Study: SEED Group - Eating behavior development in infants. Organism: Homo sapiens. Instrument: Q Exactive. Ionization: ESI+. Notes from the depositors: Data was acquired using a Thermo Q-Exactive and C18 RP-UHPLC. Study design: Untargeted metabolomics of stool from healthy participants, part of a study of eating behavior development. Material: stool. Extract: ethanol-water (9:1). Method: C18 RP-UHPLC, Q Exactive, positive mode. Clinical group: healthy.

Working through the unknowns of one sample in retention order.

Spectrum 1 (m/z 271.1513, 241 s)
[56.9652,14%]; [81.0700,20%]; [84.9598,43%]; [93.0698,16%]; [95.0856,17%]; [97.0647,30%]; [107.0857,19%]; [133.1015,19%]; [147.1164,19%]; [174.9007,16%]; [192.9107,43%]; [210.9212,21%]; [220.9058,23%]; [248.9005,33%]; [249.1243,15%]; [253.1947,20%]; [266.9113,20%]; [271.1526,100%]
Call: Likely inorganic or metal-containing ion. A better scan would help confirm this. Confidence 0.78.

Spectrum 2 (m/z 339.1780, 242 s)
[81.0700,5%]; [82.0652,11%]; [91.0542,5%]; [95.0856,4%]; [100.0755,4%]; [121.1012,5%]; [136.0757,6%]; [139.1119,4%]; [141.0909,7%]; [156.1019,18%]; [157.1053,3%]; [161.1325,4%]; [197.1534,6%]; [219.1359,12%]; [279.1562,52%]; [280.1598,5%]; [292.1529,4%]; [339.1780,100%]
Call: Ion C16H28NaO6+, likely [M+Na]+ of C16H28O6; structure open. Confidence 0.70.
Assigned peaks: 339.1780 C16H28NaO6+ precursor; 279.1562 C14H24NaO4+; 219.1359 C12H20NaO2+; 197.1534 C12H21O2+; 161.1325 C12H17+; 141.0909 C8H13O2+; 139.1119 C9H15O+; 121.1012 C9H13+; 95.0856 C7H11+; 91.0542 C7H7+; 81.0700 C6H9+

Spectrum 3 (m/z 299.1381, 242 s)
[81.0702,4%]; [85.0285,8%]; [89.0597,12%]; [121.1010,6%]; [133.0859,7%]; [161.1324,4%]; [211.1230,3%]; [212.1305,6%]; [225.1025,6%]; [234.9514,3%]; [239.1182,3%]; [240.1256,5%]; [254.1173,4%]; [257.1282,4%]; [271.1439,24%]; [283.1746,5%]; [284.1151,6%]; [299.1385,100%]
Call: Ion C17H19N2O3+, likely [M+H]+ of C17H18N2O3; structure open. Confidence 0.84.
Assigned peaks: 299.1385 C17H19N2O3+ precursor; 284.1151 C16H16N2O3+•; 271.1439 C16H19N2O2+; 257.1282 C15H17N2O2+; 254.1173 C16H16NO2+; 240.1256 C15H16N2O+•; 239.1182 C15H15N2O+; 225.1025 C14H13N2O+; 212.1305 C14H16N2+•; 211.1230 C14H15N2+; 121.1010 C9H13+; 85.0285 C4H5O2+; 81.0702 C6H9+

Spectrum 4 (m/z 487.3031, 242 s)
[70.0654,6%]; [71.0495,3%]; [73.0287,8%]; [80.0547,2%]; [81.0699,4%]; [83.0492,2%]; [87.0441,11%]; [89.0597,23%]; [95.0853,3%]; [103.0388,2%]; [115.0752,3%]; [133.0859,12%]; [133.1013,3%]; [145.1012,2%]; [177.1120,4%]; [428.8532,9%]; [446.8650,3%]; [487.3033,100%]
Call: By mass alone: 145.1012 C11H13+, 115.0752 C6H11O2+, 103.0388 C4H7O3+, 95.0853 C7H11+, 89.0597 C4H9O2+, 87.0441 C4H7O2+, 83.0492 C5H7O+, 81.0699 C6H9+, 73.0287 C3H5O2+, 71.0495 C4H7O+, 70.0654 C4H8N+. Commonly read as 89.0597 (polyethylene glycol unit), 70.0654 (proline immonium), though other structures fit. Formula: undetermined. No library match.

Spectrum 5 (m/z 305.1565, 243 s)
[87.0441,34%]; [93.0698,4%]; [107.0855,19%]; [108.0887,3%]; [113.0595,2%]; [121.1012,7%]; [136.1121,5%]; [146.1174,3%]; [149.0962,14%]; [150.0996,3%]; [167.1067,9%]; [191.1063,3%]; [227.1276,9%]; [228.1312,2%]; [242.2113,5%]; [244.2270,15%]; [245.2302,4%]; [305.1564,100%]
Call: [M+Na]+ of C12H26O7, probably Hexaethylene glycol, OCCOCCOCCOCCOCCOCCO. Class: Organooxygen compounds. This ion alone may not settle the call. Confidence 0.81.
Assigned peaks: 305.1564 C12H26NaO7+ precursor; 227.1276 C12H19O4+; 167.1067 C10H15O2+; 149.0962 C10H13O+; 121.1012 C9H13+; 113.0595 C6H9O2+; 107.0855 C8H11+; 93.0698 C7H9+; 87.0441 C4H7O2+

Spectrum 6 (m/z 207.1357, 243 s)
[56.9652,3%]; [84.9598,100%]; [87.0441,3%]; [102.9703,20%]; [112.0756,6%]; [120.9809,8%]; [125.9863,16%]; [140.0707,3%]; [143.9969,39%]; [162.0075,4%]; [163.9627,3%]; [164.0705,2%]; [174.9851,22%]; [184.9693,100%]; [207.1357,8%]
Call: Ion formula probably C11H20NaO2+. This ion alone may not settle the call. Some main peaks are unassigned, so the spectrum may be mixed.

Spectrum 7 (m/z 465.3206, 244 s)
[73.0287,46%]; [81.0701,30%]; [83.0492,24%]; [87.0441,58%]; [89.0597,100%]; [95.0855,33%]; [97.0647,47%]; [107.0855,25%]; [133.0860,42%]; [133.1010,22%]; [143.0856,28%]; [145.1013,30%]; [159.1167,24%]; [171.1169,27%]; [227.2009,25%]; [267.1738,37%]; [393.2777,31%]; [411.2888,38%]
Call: Tentatively Ecdysone, CC(C(O)CCC(C)(C)O)C1CCC2(O)C3=CC(=O)C4CC(O)C(O)CC4(C)C3CCC12C (C27H44O6, [M+H]+). Class: Steroids and steroid derivatives. Confidence 0.58.
Assigned peaks: 411.2888 C27H39O3+; 393.2777 C27H37O2+; 227.2009 C14H27O2+; 171.1169 C13H15+; 159.1167 C12H15+; 145.1013 C11H13+; 143.0856 C11H11+; 107.0855 C8H11+; 97.0647 C6H9O+; 95.0855 C7H11+; 87.0441 C4H7O2+; 83.0492 C5H7O+; 81.0701 C6H9+; 73.0287 C3H5O2+
Possible structures for C27H44O6 [M+H]+ (probability): Ecdysone, CC(C(O)CCC(C)(C)O)C1CCC2(O)C3=CC(=O)C4CC(O)C(O)CC4(C)C3CCC12C 0.58; something else 0.42

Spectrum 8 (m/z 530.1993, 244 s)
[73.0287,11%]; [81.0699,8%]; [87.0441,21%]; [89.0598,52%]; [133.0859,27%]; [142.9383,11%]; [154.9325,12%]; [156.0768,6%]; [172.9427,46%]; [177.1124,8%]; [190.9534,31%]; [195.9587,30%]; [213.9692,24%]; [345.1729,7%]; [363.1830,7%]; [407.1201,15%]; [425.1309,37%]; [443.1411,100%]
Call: By mass alone: 156.0768 C6H10N3O2+, 89.0598 C4H9O2+, 87.0441 C4H7O2+, 81.0699 C6H9+, 73.0287 C3H5O2+. Commonly read as 89.0598 (polyethylene glycol unit), though other structures fit. Formula: undetermined. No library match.

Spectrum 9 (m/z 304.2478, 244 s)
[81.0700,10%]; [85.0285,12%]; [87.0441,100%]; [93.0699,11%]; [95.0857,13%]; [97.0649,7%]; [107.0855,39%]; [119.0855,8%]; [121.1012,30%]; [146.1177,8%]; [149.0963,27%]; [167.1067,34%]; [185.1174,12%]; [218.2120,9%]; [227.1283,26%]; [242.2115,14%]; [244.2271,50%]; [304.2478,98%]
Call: Ion formula probably C16H34NO4+. A better scan would help confirm this. Confidence 0.73.
Assigned peaks: 304.2478 C16H34NO4+ precursor; 244.2271 C14H30NO2+; 242.2115 C14H28NO2+; 218.2120 C12H28NO2+; 167.1067 C10H15O2+; 149.0963 C10H13O+; 146.1177 C7H16NO2+; 121.1012 C9H13+; 119.0855 C9H11+; 107.0855 C8H11+; 97.0649 C6H9O+; 95.0857 C7H11+; 93.0699 C7H9+; 87.0441 C4H7O2+; 85.0285 C4H5O2+; 81.0700 C6H9+
Possible structures for C16H34NO4 [M]+ (probability): CCCCCCCCCC[N+](CCO)(CCO)CC(=O)O (in silico) 0.14; something else 0.86

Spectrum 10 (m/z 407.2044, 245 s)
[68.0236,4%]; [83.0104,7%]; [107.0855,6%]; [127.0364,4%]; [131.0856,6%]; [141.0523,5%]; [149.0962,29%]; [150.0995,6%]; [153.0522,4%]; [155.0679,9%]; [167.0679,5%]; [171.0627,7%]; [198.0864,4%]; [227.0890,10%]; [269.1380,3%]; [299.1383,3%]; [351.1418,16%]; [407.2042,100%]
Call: Ion C20H32NaO7+, likely [M+Na]+ of C20H32O7; structure open. Confidence 0.75.
Assigned peaks: 407.2042 C20H32NaO7+ precursor; 351.1418 C16H24NaO7+; 269.1380 C14H21O5+; 227.0890 C9H16NaO5+; 171.0627 C6H12NaO4+; 167.0679 C7H12NaO3+; 155.0679 C6H12NaO3+; 153.0522 C6H10NaO3+; 149.0962 C10H13O+; 141.0523 C5H10NaO3+; 131.0856 C10H11+; 127.0364 C4H8NaO3+; 107.0855 C8H11+; 83.0104 C2H4NaO2+

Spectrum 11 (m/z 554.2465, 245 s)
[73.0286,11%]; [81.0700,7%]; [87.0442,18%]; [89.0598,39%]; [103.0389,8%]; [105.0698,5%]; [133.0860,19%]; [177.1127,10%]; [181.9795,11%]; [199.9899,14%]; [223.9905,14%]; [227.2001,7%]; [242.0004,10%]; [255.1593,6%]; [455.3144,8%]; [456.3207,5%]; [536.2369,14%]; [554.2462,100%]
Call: Neutral losses: H2O to 536.2369. By mass alone: 105.0698 C8H9+, 103.0389 C4H7O3+, 89.0598 C4H9O2+, 87.0442 C4H7O2+, 81.0700 C6H9+, 73.0286 C3H5O2+. Commonly read as 89.0598 (polyethylene glycol unit), though other structures fit. Candidate ion formulas, none certain: C23H41ClN3O10+ 0.19. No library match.

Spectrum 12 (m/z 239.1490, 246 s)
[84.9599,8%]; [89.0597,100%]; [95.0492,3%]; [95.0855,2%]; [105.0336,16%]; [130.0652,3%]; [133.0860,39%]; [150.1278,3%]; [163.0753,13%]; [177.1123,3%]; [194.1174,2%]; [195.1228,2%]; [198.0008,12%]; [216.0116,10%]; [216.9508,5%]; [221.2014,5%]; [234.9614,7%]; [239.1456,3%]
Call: [M+H]+ of C10H22O6, probably pentaethylene glycol, OCCOCCOCCOCCOCCO. Class: Organooxygen compounds. Confidence 0.82.
Assigned peaks: 105.0336 C7H5O+; 89.0597 C4H9O2+ from *CCOCCO
Possible structures for C10H22O6 [M+H]+ (probability): pentaethylene glycol, OCCOCCOCCOCCOCCO 0.82; something else 0.18

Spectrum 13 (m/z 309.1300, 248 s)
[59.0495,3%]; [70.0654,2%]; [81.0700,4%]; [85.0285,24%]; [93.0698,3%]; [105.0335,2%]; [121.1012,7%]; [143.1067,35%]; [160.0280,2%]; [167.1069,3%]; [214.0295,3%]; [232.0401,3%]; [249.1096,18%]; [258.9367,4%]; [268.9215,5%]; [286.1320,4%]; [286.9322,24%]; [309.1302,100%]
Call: Ion C14H22NaO6+, likely [M+Na]+ of C14H22O6; structure open. Confidence 0.78.
Assigned peaks: 309.1302 C14H22NaO6+ precursor; 249.1096 C12H18NaO4+; 167.1069 C10H15O2+; 143.1067 C8H15O2+; 121.1012 C9H13+; 105.0335 C7H5O+; 93.0698 C7H9+; 85.0285 C4H5O2+; 81.0700 C6H9+; 59.0495 C3H7O+

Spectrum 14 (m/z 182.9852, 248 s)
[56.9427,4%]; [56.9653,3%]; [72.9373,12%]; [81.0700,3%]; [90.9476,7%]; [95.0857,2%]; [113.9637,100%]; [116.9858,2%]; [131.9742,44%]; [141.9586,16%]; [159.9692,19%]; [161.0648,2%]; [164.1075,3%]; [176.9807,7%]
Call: Likely inorganic or metal-containing ion. Confidence 0.80.

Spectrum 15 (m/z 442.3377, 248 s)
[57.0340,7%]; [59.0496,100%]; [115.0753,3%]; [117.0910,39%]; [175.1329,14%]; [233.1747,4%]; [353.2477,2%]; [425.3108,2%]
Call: [M+NH4]+ of C21H44O8, probably PPG (7), CC(O)COC(C)COC(C)COC(C)COC(C)COC(C)COC(C)CO. Class: Organooxygen compounds. Confidence 0.86.
Assigned peaks: 175.1329 C9H19O3+; 117.0910 C6H13O2+; 59.0496 C3H7O+; 57.0340 C3H5O+
Possible structures for C21H44O8 [M+NH4]+ (probability): PPG (7), CC(O)COC(C)COC(C)COC(C)COC(C)COC(C)COC(C)CO 0.86; CC(O)COCC(C)OCC(C)OCC(C)OCC(C)OCC(C)OCC(C)O 0.03; something else 0.11
